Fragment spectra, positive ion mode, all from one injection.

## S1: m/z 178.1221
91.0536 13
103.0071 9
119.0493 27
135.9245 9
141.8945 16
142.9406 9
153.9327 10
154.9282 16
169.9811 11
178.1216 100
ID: Tentative composition C11H16NO+. Retention 601 s.

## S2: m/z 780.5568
125.0006 7
166.0604 4
184.0725 100 C5H15NO4P+
185.0771 7
215.9926 3
542.7484 3
597.4850 3
599.4966 3
723.4884 3
780.5599 20 C44H79NO8P+ (precursor)
ID: Probably PC 36:5, C44H78NO8P, as [M+H]+. Estimated probability 0.74. Retention 601 s.

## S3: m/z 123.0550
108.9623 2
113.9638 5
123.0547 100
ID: The ion is C6H7N2O+. This scan alone may not settle the call. Retention 602 s.

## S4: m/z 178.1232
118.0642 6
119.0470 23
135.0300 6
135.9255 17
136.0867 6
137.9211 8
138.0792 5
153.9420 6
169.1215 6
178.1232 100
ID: The ion is C11H16NO+. This scan alone may not settle the call. Retention 603 s.

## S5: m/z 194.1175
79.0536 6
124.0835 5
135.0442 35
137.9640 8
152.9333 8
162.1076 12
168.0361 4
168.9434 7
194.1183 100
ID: Tentative composition C11H16NO2+. Retention 611 s.

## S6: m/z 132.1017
74.9370 6
78.9975 8
83.9979 8
86.0960 100 C5H12N+ loss of CH2O2
87.0987 11
100.0155 9
111.0203 22
121.9639 4
132.1016 72 C6H14NO2+ (precursor)
ID: Tentatively Leucine, CC(C)CC(N)C(=O)O or a related isomer (C6H13NO2, [M+H]+). This scan alone may not settle the call. Estimated probability 0.67. Retention 612 s.
Structure candidates for C6H13NO2 [M+H]+, most likely first: Leucine, CC(C)CC(N)C(=O)O (67%); Isoleucine, CCC(C)C(N)C(=O)O (4%); other (29%)

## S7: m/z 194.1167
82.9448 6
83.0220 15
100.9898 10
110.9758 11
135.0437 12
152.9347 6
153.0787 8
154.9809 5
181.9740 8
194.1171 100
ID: Tentative composition C11H16NO2+. This scan alone may not settle the call. Retention 613 s.

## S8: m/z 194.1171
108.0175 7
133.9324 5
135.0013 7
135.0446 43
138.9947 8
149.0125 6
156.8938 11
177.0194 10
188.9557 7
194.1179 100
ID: Tentative composition C11H16NO2+. Retention 614 s.

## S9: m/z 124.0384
80.0486 8 C5H6N+ loss of CO2
113.9627 3
115.9636 4
124.0386 100 C6H6NO2+ (precursor)
ID: Ion C6H6NO2+, likely [M+H]+ of C6H5NO2; structure open. This scan alone may not settle the call. Estimated probability 0.84. Retention 620 s.
Structure candidates for C6H5NO2 [M+H]+, most likely first: nicotinic acid, O=C(O)c1cccnc1 (39%); Picolinic acid, O=C(O)c1ccccn1 (8%); Isonicotinic acid, O=C(O)c1ccncc1 (8%); other (45%)

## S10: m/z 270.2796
77.0082 3
135.0026 3
183.2160 5
201.2211 3 C13H29O+ loss of C4H7N
217.9768 3
227.0887 3
228.2328 67 C14H30NO+ loss of C3H6
229.2363 5
239.1468 3
270.2787 100 C17H36NO+ (precursor)
ID: Tentative composition C17H36NO+. Estimated probability 0.73. Retention 624 s.
Structure candidates for C17H35NO [M+H]+, most likely first: N-(propan-2-yl)tetradecanamide, CCCCCCCCCCCCCC(=O)NC(C)C (14%); 12-methyl-N-propan-2-yltridecanamide, CC(C)CCCCCCCCCCC(=O)NC(C)C (6%); other (80%)

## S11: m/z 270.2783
83.0852 3
115.9687 4
135.0022 4
199.0308 4
228.2044 16
228.2314 100 C14H30NO+ loss of C3H6
229.2363 13
232.0260 6
248.9457 4
270.2783 35 C17H36NO+ (precursor)
ID: The ion is C17H36NO+. This scan alone may not settle the call. Estimated probability 0.91. Retention 625 s.
Structure candidates for C17H35NO [M+H]+, most likely first: N-(propan-2-yl)tetradecanamide, CCCCCCCCCCCCCC(=O)NC(C)C (12%); 12-methyl-N-propan-2-yltridecanamide, CC(C)CCCCCCCCCCC(=O)NC(C)C (5%); Capsi-amide, CC(=O)NCCCCCCCCCCCCC(C)C (3%); other (80%)

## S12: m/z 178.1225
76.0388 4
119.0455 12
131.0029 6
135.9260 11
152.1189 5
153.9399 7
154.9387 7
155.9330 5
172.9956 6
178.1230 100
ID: Tentative composition C11H16NO+. Retention 636 s.

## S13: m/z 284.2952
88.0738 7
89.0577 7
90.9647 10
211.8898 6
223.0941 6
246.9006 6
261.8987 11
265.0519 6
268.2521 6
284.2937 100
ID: Tentative composition C18H38NO+. Retention 640 s.

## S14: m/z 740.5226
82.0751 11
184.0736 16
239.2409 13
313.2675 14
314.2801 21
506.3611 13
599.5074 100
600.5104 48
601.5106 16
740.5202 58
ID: The ion is C41H75NO8P+. Retention 641 s.

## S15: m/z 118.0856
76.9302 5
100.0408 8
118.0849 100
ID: Tentative composition C5H12NO2+. This scan alone may not settle the call. Retention 643 s.

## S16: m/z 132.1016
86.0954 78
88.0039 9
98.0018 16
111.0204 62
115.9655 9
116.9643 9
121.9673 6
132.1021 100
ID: The ion is C6H14NO2+. This scan alone may not settle the call. Retention 644 s.

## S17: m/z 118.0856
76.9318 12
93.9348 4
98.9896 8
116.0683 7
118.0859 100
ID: Tentative composition C5H12NO2+. This scan alone may not settle the call. Retention 644 s.

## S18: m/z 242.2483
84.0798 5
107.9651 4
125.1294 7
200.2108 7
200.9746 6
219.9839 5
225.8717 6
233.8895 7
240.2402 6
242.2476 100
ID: Tentative composition C15H32NO+. This scan alone may not settle the call. Retention 644 s.

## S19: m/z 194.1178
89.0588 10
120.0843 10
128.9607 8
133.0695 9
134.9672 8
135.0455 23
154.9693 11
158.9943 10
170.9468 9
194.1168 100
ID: The ion is C11H16NO2+. This scan alone may not settle the call. Retention 644 s.

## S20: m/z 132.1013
86.0964 100 C5H12N+ loss of CH2O2
87.1001 7
88.0042 17
89.0028 13
97.0090 8
106.0153 8
111.0159 7
112.0143 9
115.9657 7
132.1002 73 C6H14NO2+ (precursor)
ID: Ion C6H14NO2+, likely [M+H]+ of C6H13NO2; structure open. This scan alone may not settle the call. Estimated probability 0.93. Retention 646 s.
Structure candidates for C6H13NO2 [M+H]+, most likely first: Leucine, CC(C)CC(N)C(=O)O (47%); Isoleucine, CCC(C)C(N)C(=O)O (6%); other (47%)

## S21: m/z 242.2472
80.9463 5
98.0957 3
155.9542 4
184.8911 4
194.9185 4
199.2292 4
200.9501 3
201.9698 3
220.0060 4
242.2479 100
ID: Tentative composition C15H32NO+. This scan alone may not settle the call. Retention 646 s.

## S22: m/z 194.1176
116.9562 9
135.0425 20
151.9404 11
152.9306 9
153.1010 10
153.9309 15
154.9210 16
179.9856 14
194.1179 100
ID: Tentative composition C11H16NO2+. Retention 647 s.

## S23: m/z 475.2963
201.1265 8 C14H17O+
250.9855 10
251.0477 52
307.1121 40
342.3023 10
363.1729 99 C20H28O4P+ loss of C8H16
364.1764 14
411.8821 8
419.2349 46 C24H36O4P+ loss of C4H8
475.2993 100 C28H44O4P+ (precursor)
ID: Tentative composition C28H44O4P+. Estimated probability 0.57. Retention 651 s.
Structure candidates for C28H43O4P [M+H]+, most likely first: CC(C)(C)CC(C)(C)c1ccc(OP(=O)(O)Oc2ccc(C(C)(C)CC(C)(C)C)cc2)cc1 (15%); bis(4-tert-butylphenyl) 2-ethylhexyl phosphate, CCCCC(CC)COP(=O)(Oc1ccc(C(C)(C)C)cc1)Oc1ccc(C(C)(C)C)cc1 (5%); bis(2,4-ditert-butylphenyl) hydrogen phosphate, CC(C)(C)c1ccc(OP(=O)(O)Oc2ccc(C(C)(C)C)cc2C(C)(C)C)c(C(C)(C)C)c1 (4%); other (76%)

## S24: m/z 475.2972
251.0464 79
307.1107 70
360.7720 7
363.1688 100 C20H28O4P+ loss of C8H16
364.1720 17
367.2085 8
384.3345 9
419.2348 77 C24H36O4P+ loss of C4H8
420.2368 25
475.2967 79 C28H44O4P+ (precursor)
ID: Tentatively bis(2,4-ditert-butylphenyl) hydrogen phosphate, CC(C)(C)c1ccc(OP(=O)(O)Oc2ccc(C(C)(C)C)cc2C(C)(C)C)c(C(C)(C)C)c1 (C28H43O4P, [M+H]+). Class: Organic phosphoric acids and derivatives. This scan alone may not settle the call. Estimated probability 0.54. Retention 651 s.
Structure candidates for C28H43O4P [M+H]+, most likely first: bis(2,4-ditert-butylphenyl) hydrogen phosphate, CC(C)(C)c1ccc(OP(=O)(O)Oc2ccc(C(C)(C)C)cc2C(C)(C)C)c(C(C)(C)C)c1 (54%); other (46%)

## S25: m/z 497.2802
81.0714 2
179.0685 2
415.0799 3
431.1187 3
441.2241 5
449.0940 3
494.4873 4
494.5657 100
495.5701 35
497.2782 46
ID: Tentative composition C28H43NaO4P+. Another ion of the same compound would help confirm this. Much of the strong signal is not assigned to this ion. Retention 653 s.

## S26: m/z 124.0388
80.0294 3
80.0490 14 C5H6N+ loss of CO2
124.0385 100 C6H6NO2+ (precursor)
ID: Tentative composition C6H6NO2+. This scan alone may not settle the call. Estimated probability 0.74. Retention 653 s.
Structure candidates for C6H5NO2 [M+H]+, most likely first: nicotinic acid, O=C(O)c1cccnc1 (31%); Picolinic acid, O=C(O)c1ccccn1 (11%); Isonicotinic acid, O=C(O)c1ccncc1 (5%); other (53%)

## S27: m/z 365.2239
80.9466 5
223.0862 7 C14H11N2O+ loss of C9H18O
225.0783 5
235.0870 6 C15H11N2O+ loss of C8H18O
251.0806 63 C15H11N2O2+ loss of C8H18
252.0897 30 C15H12N2O2+•
253.0963 30 C15H13N2O2+ loss of C8H16
265.0986 5
350.2021 15
365.2220 100 C23H29N2O2+ (precursor)
ID: Tentatively 1-(methylamino)-4-(octylamino)anthracene-9,10-dione, CCCCCCCCNc1ccc(NC)c2c1C(=O)c1ccccc1C2=O or a related isomer (C23H28N2O2, [M+H]+). Class: Anthracenes. Estimated probability 0.52. Retention 664 s.
Structure candidates for C23H28N2O2 [M+H]+, most likely first: 1-(methylamino)-4-(octylamino)anthracene-9,10-dione, CCCCCCCCNc1ccc(NC)c2c1C(=O)c1ccccc1C2=O (23%); 1-(2-ethylhexylamino)-4-(methylamino)anthracene-9,10-dione, CCCCC(CC)CNc1ccc(NC)c2c1C(=O)c1ccccc1C2=O (20%); other (57%)

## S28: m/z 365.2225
196.0749 3 C13H10NO+ loss of C10H19NO
223.0872 8 C14H11N2O+ loss of C9H18O
224.0689 4 C14H10NO2+ loss of C9H19N
235.0840 8 C15H11N2O+ loss of C8H18O
238.0732 7 C14H10N2O2+•
251.0823 43 C15H11N2O2+ loss of C8H18
252.0869 19
253.0961 24 C15H13N2O2+ loss of C8H16
350.1959 7 C22H26N2O2+•
365.2224 100 C23H29N2O2+ (precursor)
ID: Tentatively 1-(methylamino)-4-(octylamino)anthracene-9,10-dione, CCCCCCCCNc1ccc(NC)c2c1C(=O)c1ccccc1C2=O or a related isomer (C23H28N2O2, [M+H]+). Class: Anthracenes. Estimated probability 0.52. Retention 665 s.
Structure candidates for C23H28N2O2 [M+H]+, most likely first: 1-(methylamino)-4-(octylamino)anthracene-9,10-dione, CCCCCCCCNc1ccc(NC)c2c1C(=O)c1ccccc1C2=O (23%); 1-(2-ethylhexylamino)-4-(methylamino)anthracene-9,10-dione, CCCCC(CC)CNc1ccc(NC)c2c1C(=O)c1ccccc1C2=O (20%); other (57%)

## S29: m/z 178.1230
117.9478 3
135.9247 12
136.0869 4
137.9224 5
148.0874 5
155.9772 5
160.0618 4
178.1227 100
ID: Tentative composition C11H16NO+. Retention 666 s.

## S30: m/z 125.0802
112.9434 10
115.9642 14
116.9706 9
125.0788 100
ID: Likely inorganic or metal-containing ion. This scan alone may not settle the call. Estimated probability 0.51. Retention 667 s.

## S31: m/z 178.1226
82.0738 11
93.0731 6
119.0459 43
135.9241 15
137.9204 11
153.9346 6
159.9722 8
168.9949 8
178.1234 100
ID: Tentative composition C11H16NO+. This scan alone may not settle the call. Retention 668 s.

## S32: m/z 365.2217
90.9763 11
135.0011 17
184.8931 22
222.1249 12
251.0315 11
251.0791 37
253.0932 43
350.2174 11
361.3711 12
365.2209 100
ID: Tentative composition C23H29N2O2+. Retention 668 s.

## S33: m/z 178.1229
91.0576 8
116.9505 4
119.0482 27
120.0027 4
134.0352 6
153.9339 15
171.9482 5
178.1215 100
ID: The ion is C11H16NO+. Retention 669 s.

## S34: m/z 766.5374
184.0763 63 C12H10NO+
625.5214 88 C41H69O4+ loss of C2H8NO4P
626.5270 46 C37H73NO4P+ loss of C6H4O4
627.5355 70 C41H71O4+ loss of C2H6NO4P
628.5283 35 C40H70NO4+ loss of C3H7O4P
629.5358 18
762.6005 25
763.5972 25
764.5286 50
766.5370 100 C43H77NO8P+ (precursor)
ID: Tentative composition C43H77NO8P+. Estimated probability 0.87. Retention 670 s.

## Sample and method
MS platform: maXis
Run type: pooled QC
Project: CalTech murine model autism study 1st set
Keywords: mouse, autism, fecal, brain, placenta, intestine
